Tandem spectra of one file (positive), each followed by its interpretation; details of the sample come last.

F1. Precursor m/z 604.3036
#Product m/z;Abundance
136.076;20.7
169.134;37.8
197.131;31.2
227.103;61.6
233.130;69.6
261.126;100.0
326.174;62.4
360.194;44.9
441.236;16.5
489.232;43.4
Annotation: Likely beta-casochemotide-1, CC(C)C(NC(=O)C1CCCN1C(=O)C(N)Cc1ccc(O)cc1)C(=O)NC(CCC(=O)O)C(=O)N1CCCC1C(=O)O or a close isomer (C29H41N5O9, [M+H]+). Class: Polypeptides. Elutes at 138 s.
Annotated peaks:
136.076 C8H10NO+
169.134 C9H17N2O+
197.131 C15H17+
227.103 C10H15N2O4+
489.232 C24H33N4O7+
Possible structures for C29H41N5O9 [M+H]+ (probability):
beta-casochemotide-1, CC(C)C(NC(=O)C1CCCN1C(=O)C(N)Cc1ccc(O)cc1)C(=O)NC(CCC(=O)O)C(=O)N1CCCC1C(=O)O (73%)
other (27%)

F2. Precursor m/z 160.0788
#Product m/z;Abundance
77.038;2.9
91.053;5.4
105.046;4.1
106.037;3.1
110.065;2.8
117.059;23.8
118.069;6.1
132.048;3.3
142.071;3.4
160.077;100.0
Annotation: Composition C10H10NO+; not identified further. Elutes at 127 s.

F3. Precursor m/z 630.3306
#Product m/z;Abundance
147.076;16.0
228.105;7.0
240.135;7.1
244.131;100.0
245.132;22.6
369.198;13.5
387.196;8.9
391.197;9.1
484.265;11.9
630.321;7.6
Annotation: C30H44N7O8+; most likely C30H43N7O8 as [M+H]+. No structure assigned. This scan alone may not settle the call. Elutes at 138 s.
Annotated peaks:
147.076 C5H11N2O3+
240.135 C11H18N3O3+
630.321 C30H44N7O8+ (precursor)
Possible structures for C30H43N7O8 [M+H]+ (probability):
NCCCCC(NC(=O)C1CCC(=O)N1)C(=O)NC(Cc1ccccc1)C(=O)N1CCCC1C(=O)NC(CCC(N)=O)C(=O)O (in silico) (15%)
other (85%)

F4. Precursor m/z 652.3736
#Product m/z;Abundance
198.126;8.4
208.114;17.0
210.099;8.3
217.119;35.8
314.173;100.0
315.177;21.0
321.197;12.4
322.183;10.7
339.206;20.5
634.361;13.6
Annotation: C30H50N7O9+; most likely C30H49N7O9 as [M+H]+. No structure assigned. Class: Polypeptides. This scan alone may not settle the call. Elutes at 134 s.
Annotated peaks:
198.126 C14H16N+
321.197 C21H25N2O+
634.361 C30H48N7O8+
Possible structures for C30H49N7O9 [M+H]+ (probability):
CC(C)CC(NC(=O)C1CCCN1C(=O)C(N)CCC(N)=O)C(=O)N1CCCC1C(=O)N1CCCC1C(=O)NC(C(=O)O)C(C)O (in silico) (11%)
other (89%)

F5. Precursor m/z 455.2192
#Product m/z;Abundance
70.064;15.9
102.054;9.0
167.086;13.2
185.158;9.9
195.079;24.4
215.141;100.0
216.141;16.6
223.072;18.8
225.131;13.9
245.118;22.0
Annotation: C20H31N4O8+; most likely C20H30N4O8 as [M+H]+. No structure assigned. This scan alone may not settle the call. Elutes at 127 s.
Annotated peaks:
70.064 C4H8N+
102.054 C4H8NO2+
167.086 C13H11+
223.072 C10H11N2O4+
225.131 C9H21O6+
245.118 C15H17O3+
Possible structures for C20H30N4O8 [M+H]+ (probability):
CC(C)C(NC(=O)C1CCCN1C(=O)C(CCC(=O)O)NC(=O)C1CCC(=O)N1)C(=O)O (in silico) (13%)
other (87%)

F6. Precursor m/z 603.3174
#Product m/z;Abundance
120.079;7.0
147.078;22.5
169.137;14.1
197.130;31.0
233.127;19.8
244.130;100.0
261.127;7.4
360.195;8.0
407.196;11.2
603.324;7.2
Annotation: C29H43N6O8+; most likely C29H42N6O8 as [M+H]+. No structure assigned. Elutes at 126 s.
Annotated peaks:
120.079 C8H10N+
147.078 C5H11N2O3+
197.130 C10H17N2O2+
244.130 C10H18N3O4+
261.127 C19H17O+
Possible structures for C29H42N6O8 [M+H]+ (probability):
CC(C)C(N)C(=O)N1CCCC1C(=O)NC(Cc1ccc(O)cc1)C(=O)N1CCCC1C(=O)NC(CCC(N)=O)C(=O)O (43%)
CC(C)C(NC(=O)C1CCCN1)C(=O)NC(Cc1ccc(O)cc1)C(=O)NC(CCC(N)=O)C(=O)N1CCCC1C(=O)O (in silico) (3%)
other (54%)

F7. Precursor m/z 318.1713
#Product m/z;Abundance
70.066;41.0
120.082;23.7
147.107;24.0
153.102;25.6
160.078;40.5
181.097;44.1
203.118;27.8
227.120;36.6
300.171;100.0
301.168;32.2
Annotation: Best ion formula, uncertain: C18H24NO4+. This scan alone may not settle the call. Some main peaks are unassigned, so the spectrum may be mixed. Elutes at 127 s.

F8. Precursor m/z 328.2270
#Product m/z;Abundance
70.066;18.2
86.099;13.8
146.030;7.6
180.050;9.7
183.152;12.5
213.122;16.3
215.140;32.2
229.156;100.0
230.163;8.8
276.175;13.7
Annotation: Best ion formula, uncertain: C16H30N3O4+. This scan alone may not settle the call. Elutes at 134 s.
Annotated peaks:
70.066 C4H8N+
213.122 C10H17N2O3+
215.140 C10H19N2O3+
229.156 C11H21N2O3+
Possible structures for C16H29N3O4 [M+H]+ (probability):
Ile-Pro-Val, CCC(C)C(N)C(=O)N1CCCC1C(=O)NC(C(=O)O)C(C)C (15%)
CCC(C)C(NC(=O)C1CCCN1C(=O)C(N)C(C)C)C(=O)O (14%)
Diprotin B, CC(C)CC(NC(=O)C1CCCN1C(=O)C(N)C(C)C)C(=O)O (7%)
Leu-Pro-Val, CC(C)CC(N)C(=O)N1CCCC1C(=O)NC(C(=O)O)C(C)C (3%)
other (61%)

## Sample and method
Sample origin: Pseudomonas aeruginosa
Acquired on: microTOF LC
Preparation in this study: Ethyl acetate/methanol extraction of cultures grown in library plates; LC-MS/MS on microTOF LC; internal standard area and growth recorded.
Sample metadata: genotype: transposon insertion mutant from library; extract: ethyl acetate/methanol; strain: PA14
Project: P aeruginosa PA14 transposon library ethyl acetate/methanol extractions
Tags: proteomics
